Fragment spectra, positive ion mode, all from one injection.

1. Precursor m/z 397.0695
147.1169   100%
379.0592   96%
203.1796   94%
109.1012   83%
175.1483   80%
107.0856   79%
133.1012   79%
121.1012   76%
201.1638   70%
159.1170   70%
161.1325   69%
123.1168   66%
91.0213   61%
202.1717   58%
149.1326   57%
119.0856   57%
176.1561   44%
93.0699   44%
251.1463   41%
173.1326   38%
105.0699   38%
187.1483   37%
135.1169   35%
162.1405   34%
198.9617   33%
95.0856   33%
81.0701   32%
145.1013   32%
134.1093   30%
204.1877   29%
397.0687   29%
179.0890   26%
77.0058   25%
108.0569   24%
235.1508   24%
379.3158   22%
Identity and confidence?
Losses from the precursor: H2O to 379.0592. Low-mass fragments fit 173.1326 C13H17+, 161.1325 C12H17+, 159.1170 C12H15+, 149.1326 C11H17+, 147.1169 C11H15+, 145.1013 C11H13+, 135.1169 C10H15+, 133.1012 C10H13+, 123.1168 C9H15+, 121.1012 C9H13+, 119.0856 C9H11+, 109.1012 C8H13+, 107.0856 C8H11+, 105.0699 C8H9+, 95.0856 C7H11+, 93.0699 C7H9+, 81.0701 C6H9+. No confident formula. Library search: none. Eluted at 9.5 min.

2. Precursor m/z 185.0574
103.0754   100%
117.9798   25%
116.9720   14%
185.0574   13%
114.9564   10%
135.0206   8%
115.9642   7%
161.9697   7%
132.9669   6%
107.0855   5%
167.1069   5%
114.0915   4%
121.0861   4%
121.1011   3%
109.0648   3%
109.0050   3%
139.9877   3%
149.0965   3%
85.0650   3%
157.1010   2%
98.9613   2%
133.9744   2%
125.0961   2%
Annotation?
Composition C10H10NaO2+; not identified further. Another ion of the same compound would help confirm this. Much of the strong signal is not assigned to this ion. Eluted at 9.5 min.

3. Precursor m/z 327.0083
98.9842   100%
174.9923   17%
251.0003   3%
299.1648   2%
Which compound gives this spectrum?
Tentative composition C9H19Cl3O4P+. Class: Organic phosphoric acids and derivatives. Eluted at 9.5 min.
Possible structures for C9H18Cl3O4P [M+H]+ (probability): Tris(1-chloro-2-propyl)phosphate, CC(CCl)OP(=O)(OC(C)CCl)OC(C)CCl: 30%; something else: 70%

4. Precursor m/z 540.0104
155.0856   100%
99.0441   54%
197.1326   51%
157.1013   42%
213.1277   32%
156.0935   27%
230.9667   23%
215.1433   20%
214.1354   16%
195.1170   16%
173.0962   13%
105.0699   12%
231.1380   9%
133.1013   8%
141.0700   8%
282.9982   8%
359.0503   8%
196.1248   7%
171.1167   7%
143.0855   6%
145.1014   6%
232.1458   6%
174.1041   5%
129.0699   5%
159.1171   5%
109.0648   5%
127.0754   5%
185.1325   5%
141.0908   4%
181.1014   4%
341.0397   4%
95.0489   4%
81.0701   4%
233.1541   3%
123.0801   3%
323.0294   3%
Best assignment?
Low-mass fragments fit 171.1167 C13H15+, 157.1013 C12H13+, 155.0856 C12H11+, 145.1014 C11H13+, 143.0855 C11H11+, 141.0700 C11H9+, 133.1013 C10H13+, 105.0699 C8H9+, 99.0441 C5H7O2+. No confident formula. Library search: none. Eluted at 9.5 min.

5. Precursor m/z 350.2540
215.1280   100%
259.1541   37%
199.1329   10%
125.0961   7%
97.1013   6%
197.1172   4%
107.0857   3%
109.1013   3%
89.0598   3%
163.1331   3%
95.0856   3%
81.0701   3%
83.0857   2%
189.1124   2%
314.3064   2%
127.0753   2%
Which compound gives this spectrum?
Composition C17H36NO6+; not identified further. Much of the strong signal is not assigned to this ion. Eluted at 9.5 min.

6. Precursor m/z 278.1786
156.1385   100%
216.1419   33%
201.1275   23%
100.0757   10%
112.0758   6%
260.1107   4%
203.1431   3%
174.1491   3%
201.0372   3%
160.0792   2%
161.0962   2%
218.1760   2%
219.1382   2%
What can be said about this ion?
C13H28NO3S+; most likely C13H27NO3S as [M+H]+. No structure assigned. Eluted at 9.6 min.
Possible structures for C13H27NO3S [M+H]+ (probability): CCCCN(CCCC)C(=O)SCCOCCO (in silico): 12%; something else: 88%
Peak assignments: m/z 216.1419 C11H22NOS+; m/z 156.1385 C9H18NO+; m/z 112.0758 C6H10NO+; m/z 100.0757 C5H10NO+

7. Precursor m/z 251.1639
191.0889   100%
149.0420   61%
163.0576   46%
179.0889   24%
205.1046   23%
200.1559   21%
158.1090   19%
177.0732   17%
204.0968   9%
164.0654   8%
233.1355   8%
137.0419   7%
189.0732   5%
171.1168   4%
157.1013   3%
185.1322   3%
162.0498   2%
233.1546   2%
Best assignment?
Tentative composition C15H23O3+. A better scan would help confirm this. Much of the strong signal is not assigned to this ion. Eluted at 9.6 min.

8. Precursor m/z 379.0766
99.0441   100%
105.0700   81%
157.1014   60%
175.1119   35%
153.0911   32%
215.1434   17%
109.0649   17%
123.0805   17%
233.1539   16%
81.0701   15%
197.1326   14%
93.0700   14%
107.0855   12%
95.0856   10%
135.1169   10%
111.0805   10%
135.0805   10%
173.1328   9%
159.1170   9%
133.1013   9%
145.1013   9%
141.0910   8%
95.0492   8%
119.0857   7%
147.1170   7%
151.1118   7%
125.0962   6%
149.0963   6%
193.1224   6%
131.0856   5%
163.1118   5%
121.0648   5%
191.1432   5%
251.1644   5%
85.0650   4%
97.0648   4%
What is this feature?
Low-mass fragments fit 173.1328 C13H17+, 163.1118 C11H15O+, 159.1170 C12H15+, 157.1014 C12H13+, 153.0911 C9H13O2+, 151.1118 C10H15O+, 149.0963 C10H13O+, 147.1170 C11H15+, 145.1013 C11H13+, 141.0910 C8H13O2+, 135.1169 C10H15+, 135.0805 C9H11O+, 133.1013 C10H13+, 131.0856 C10H11+, 125.0962 C8H13O+, 123.0805 C8H11O+, 121.0648 C8H9O+, 119.0857 C9H11+, 111.0805 C7H11O+, 109.0649 C7H9O+, 107.0855 C8H11+, 105.0700 C8H9+, 99.0441 C5H7O2+, 95.0856 C7H11+, 95.0492 C6H7O+, 93.0700 C7H9+, 81.0701 C6H9+. Tentative formulas, best first: C16H15N2O9+, score 0.09. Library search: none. Eluted at 9.6 min.

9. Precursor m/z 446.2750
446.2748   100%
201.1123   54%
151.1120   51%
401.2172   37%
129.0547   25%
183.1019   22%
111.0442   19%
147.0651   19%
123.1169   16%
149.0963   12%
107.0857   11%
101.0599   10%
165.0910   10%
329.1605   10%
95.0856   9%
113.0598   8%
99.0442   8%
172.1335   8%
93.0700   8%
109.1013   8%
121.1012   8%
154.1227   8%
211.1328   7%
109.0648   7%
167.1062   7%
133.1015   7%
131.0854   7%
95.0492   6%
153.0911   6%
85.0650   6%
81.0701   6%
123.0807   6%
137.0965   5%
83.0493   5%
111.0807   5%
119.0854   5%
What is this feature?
C22H40NO8+; most likely C22H36O8 as [M+NH4]+. No structure assigned. A better scan would help confirm this. Eluted at 9.6 min.
Peak assignments: m/z 446.2748 C22H40NO8+ precursor; m/z 401.2172 C20H33O8+; m/z 329.1605 C16H25O7+; m/z 211.1328 C12H19O3+; m/z 201.1123 C10H17O4+; m/z 183.1019 C10H15O3+; m/z 172.1335 C9H18NO2+; m/z 167.1062 C10H15O2+; m/z 165.0910 C10H13O2+; m/z 154.1227 C9H16NO+; m/z 153.0911 C9H13O2+; m/z 151.1120 C10H15O+; m/z 149.0963 C10H13O+; m/z 147.0651 C6H11O4+; m/z 137.0965 C9H13O+; m/z 133.1015 C10H13+; m/z 131.0854 C10H11+; m/z 129.0547 C6H9O3+; m/z 123.1169 C9H15+; m/z 123.0807 C8H11O+; m/z 121.1012 C9H13+; m/z 119.0854 C9H11+; m/z 113.0598 C6H9O2+; m/z 111.0807 C7H11O+; m/z 111.0442 C6H7O2+; m/z 109.1013 C8H13+; m/z 109.0648 C7H9O+; m/z 107.0857 C8H11+; m/z 101.0599 C5H9O2+; m/z 99.0442 C5H7O2+; m/z 95.0856 C7H11+; m/z 95.0492 C6H7O+; m/z 93.0700 C7H9+; m/z 85.0650 C5H9O+; m/z 83.0493 C5H7O+; m/z 81.0701 C6H9+

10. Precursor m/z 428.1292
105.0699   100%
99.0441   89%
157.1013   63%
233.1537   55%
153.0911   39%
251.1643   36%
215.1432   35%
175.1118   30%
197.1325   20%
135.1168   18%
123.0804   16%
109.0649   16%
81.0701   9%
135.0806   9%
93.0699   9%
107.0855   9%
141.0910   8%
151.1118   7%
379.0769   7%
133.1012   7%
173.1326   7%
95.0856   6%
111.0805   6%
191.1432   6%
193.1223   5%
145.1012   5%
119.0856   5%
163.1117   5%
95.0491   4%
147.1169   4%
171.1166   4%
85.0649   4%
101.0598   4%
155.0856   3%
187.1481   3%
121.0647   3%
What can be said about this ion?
Low-mass fragments fit 173.1326 C13H17+, 157.1013 C12H13+, 151.1118 C10H15O+, 145.1012 C11H13+, 141.0910 C8H13O2+, 135.1168 C10H15+, 135.0806 C9H11O+, 133.1012 C10H13+, 123.0804 C8H11O+, 111.0805 C7H11O+, 109.0649 C7H9O+, 107.0855 C8H11+, 105.0699 C8H9+, 99.0441 C5H7O2+, 95.0856 C7H11+, 93.0699 C7H9+, 81.0701 C6H9+. Tentative formulas, best first: C17H22N3O10+, score 0.13. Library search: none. Eluted at 9.6 min.

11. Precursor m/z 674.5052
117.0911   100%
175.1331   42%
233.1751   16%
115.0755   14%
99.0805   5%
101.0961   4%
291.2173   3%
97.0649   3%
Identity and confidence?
Likely PPG (11), CC(O)COC(C)COC(C)COC(C)COC(C)COC(C)COC(C)COC(C)COC(C)COC(C)COC(C)CO (C33H68O12, [M+NH4]+). Class: Organooxygen compounds. Eluted at 9.6 min.
Possible structures for C33H68O12 [M+NH4]+ (probability): PPG (11), CC(O)COC(C)COC(C)COC(C)COC(C)COC(C)COC(C)COC(C)COC(C)COC(C)COC(C)CO: 71%; something else: 29%
Peak assignments: m/z 233.1751 C12H25O4+; m/z 175.1331 C9H19O3+; m/z 117.0911 C6H13O2+; m/z 115.0755 C6H11O2+; m/z 99.0805 C6H11O+

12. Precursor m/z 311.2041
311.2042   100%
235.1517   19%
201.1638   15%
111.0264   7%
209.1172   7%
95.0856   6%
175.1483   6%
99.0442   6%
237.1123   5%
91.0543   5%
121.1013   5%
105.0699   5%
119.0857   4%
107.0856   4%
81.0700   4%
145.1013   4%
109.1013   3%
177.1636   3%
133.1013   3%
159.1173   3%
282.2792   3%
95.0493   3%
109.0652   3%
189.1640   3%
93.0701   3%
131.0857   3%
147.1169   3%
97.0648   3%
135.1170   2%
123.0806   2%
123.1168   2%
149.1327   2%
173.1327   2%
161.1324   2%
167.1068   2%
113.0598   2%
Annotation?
Tentative formulas, best first: C18H31O2S+, score 0.56. Under C18H31O2S+: fragment formulas: 235.1517 C15H23S+, 201.1638 C15H21+, 189.1640 C14H21+, 177.1636 C13H21+, 175.1483 C13H19+, 173.1327 C13H17+, 167.1068 C10H15O2+, 161.1324 C12H17+, 159.1173 C12H15+, 149.1327 C11H17+, 147.1169 C11H15+, 145.1013 C11H13+, 135.1170 C10H15+, 133.1013 C10H13+, 131.0857 C10H11+, 123.1168 C9H15+, 123.0806 C8H11O+, 121.1013 C9H13+, 119.0857 C9H11+, 113.0598 C6H9O2+, 111.0264 C6H7S+, 109.1013 C8H13+, 109.0652 C7H9O+, 107.0856 C8H11+, 105.0699 C8H9+, 99.0442 C5H7O2+, 97.0648 C6H9O+, 95.0856 C7H11+, 95.0493 C6H7O+, 93.0701 C7H9+, 91.0543 C7H7+, 81.0700 C6H9+. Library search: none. Eluted at 9.6 min.

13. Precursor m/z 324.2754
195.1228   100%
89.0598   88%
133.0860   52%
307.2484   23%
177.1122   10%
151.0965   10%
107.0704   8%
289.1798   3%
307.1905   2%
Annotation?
Losses from the precursor: NH3 to 307.2484. Low-mass fragments fit 151.0965 C6H15O4+, 107.0704 C4H11O3+, 89.0598 C4H9O2+. No confident formula. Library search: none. Eluted at 9.6 min.

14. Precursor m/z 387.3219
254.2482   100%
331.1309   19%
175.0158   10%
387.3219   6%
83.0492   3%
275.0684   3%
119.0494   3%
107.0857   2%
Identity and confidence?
Tentative composition C21H43N2O4+. Eluted at 9.7 min.
Peak assignments: m/z 387.3219 C21H43N2O4+ precursor; m/z 254.2482 C16H32NO+

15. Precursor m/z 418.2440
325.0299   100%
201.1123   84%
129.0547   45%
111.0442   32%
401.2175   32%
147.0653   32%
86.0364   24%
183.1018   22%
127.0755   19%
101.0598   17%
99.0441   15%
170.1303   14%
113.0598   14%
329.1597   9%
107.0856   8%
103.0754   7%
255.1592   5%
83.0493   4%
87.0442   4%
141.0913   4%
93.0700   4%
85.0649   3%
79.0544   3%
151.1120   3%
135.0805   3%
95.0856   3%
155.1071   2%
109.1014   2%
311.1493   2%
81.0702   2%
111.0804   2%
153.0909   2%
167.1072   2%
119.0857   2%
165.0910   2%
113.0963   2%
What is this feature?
Composition C20H36NO8+; not identified further. Eluted at 9.7 min.
Peak assignments: m/z 401.2175 C20H33O8+; m/z 329.1597 C16H25O7+; m/z 255.1592 C14H23O4+; m/z 201.1123 C10H17O4+; m/z 183.1018 C10H15O3+; m/z 147.0653 C6H11O4+; m/z 141.0913 C8H13O2+; m/z 129.0547 C6H9O3+; m/z 127.0755 C7H11O2+; m/z 113.0598 C6H9O2+; m/z 111.0442 C6H7O2+; m/z 107.0856 C8H11+; m/z 103.0754 C5H11O2+; m/z 101.0598 C5H9O2+; m/z 99.0441 C5H7O2+; m/z 87.0442 C4H7O2+; m/z 83.0493 C5H7O+

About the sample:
Source given for the study: environmental samples
Instrument: Q Exactive
Study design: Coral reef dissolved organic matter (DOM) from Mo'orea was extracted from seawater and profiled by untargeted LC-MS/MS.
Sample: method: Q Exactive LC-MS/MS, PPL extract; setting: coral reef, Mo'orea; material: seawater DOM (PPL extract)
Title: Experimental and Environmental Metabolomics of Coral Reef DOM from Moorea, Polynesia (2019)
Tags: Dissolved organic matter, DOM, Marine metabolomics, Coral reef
